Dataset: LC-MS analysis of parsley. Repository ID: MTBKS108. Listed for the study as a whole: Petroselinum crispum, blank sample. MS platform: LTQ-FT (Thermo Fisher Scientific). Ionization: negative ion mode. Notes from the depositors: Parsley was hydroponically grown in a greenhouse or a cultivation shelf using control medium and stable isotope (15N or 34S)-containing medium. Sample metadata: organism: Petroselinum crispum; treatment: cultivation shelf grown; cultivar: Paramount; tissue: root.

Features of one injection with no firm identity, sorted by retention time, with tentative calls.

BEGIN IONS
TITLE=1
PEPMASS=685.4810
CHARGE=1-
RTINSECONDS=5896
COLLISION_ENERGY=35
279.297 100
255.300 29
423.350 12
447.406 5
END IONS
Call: Tentative composition C38H70O8P-. Some main peaks are unassigned, so the spectrum may be mixed.

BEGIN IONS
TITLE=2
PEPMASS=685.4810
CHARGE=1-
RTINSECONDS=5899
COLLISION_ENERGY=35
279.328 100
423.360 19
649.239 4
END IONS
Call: Tentative composition C38H70O8P-. This scan alone may not settle the call. Some main peaks are unassigned, so the spectrum may be mixed.

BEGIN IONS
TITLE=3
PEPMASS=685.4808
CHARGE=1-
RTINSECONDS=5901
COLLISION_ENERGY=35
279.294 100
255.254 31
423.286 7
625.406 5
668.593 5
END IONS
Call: Tentative composition C38H70O8P-. This scan alone may not settle the call. Some main peaks are unassigned, so the spectrum may be mixed.

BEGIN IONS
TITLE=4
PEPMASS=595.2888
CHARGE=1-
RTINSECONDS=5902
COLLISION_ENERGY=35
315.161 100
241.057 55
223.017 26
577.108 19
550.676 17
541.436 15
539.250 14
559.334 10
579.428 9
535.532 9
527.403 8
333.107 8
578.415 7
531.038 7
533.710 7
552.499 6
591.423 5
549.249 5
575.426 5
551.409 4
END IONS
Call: Candidate ion formulas, none certain: C27H48O12P- (score 0.43, explains 34%).

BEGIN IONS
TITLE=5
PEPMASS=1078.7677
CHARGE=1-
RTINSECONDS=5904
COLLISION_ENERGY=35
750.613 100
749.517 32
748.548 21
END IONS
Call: A weak lead: PS 53:5, C59H106NO10P, [M+CH3COO]-.
Peak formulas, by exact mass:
- 748.548 C40H79NO9P-

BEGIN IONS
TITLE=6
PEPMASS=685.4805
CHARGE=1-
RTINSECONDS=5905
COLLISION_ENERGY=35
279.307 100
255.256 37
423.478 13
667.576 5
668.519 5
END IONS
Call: Tentatively CCCCCC=CCC=CCCCCCCCC(=O)OC(COC(=O)CCCCCCCCCCCCCCC)COP(=O)(O)OC or a related isomer (C38H71O8P, [M-H]-). This scan alone may not settle the call.
Peak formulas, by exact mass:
- 279.307 C20H39-

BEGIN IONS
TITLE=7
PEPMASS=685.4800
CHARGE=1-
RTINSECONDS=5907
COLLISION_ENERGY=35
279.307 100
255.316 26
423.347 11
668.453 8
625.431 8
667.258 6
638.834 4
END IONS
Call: Tentative composition C38H70O8P-. This scan alone may not settle the call.

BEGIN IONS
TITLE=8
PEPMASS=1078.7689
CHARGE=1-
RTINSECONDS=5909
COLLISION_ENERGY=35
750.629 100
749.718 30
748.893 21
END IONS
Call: Tentative composition C61H109NO12P-.
Peak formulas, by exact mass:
- 749.718 C52H93O2-

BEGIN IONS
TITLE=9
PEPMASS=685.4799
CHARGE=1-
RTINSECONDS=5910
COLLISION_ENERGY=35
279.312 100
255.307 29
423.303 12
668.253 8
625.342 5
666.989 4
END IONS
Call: Tentative composition C38H70O8P-. This scan alone may not settle the call. Some main peaks are unassigned, so the spectrum may be mixed.

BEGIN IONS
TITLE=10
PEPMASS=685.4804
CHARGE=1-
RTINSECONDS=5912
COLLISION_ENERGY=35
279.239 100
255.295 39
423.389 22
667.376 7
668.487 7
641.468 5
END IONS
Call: Tentative composition C38H70O8P-. Some main peaks are unassigned, so the spectrum may be mixed.

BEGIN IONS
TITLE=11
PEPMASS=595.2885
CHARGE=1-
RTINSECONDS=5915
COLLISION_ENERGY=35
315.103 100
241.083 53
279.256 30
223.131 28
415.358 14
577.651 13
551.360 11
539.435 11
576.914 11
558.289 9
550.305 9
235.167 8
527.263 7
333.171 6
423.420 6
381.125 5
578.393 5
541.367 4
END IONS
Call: Candidate ion formulas, none certain: C29H43N2O11- (score 0.08, explains 53%).

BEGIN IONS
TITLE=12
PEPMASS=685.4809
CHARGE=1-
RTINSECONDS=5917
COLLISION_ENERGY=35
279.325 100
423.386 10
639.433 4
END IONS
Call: Tentative composition C38H70O8P-. This scan alone may not settle the call. Some main peaks are unassigned, so the spectrum may be mixed.

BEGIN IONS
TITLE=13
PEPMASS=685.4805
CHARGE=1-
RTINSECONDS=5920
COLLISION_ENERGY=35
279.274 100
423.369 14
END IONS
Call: The ion is C38H70O8P-. This scan alone may not settle the call. Some main peaks are unassigned, so the spectrum may be mixed.

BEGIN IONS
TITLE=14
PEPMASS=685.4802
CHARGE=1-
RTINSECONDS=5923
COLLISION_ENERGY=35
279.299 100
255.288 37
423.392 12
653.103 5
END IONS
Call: Tentative composition C38H70O8P-. This scan alone may not settle the call. Some main peaks are unassigned, so the spectrum may be mixed.

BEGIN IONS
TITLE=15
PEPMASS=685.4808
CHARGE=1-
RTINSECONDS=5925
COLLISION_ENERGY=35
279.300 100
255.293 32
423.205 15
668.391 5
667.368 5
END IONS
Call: Tentative composition C38H70O8P-. This scan alone may not settle the call. Some main peaks are unassigned, so the spectrum may be mixed.
